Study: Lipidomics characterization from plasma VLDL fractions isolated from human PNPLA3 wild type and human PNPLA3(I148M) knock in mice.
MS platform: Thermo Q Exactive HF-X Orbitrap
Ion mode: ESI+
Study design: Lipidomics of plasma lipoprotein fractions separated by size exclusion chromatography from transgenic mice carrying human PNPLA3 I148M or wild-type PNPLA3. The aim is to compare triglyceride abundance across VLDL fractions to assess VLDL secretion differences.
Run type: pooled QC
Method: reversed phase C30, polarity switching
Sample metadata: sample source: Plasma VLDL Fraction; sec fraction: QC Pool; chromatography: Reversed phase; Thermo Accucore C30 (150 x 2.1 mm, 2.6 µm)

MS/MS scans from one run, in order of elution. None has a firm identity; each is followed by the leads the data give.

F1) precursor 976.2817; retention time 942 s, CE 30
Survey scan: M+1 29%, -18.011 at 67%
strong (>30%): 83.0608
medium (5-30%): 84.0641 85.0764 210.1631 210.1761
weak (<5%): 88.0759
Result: By mass alone: 85.0764 C4H9N2+, 83.0608 C4H7N2+.

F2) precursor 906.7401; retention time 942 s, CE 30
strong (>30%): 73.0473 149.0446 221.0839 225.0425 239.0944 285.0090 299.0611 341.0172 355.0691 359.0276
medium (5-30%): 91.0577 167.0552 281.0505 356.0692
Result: By mass alone: 149.0446 C5H9O5+. The spectrum may be mixed.

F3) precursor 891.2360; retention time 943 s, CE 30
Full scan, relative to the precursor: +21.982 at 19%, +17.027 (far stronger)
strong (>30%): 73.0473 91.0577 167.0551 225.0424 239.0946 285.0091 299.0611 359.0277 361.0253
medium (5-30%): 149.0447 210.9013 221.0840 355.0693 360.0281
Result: Reads as siloxane background ion.
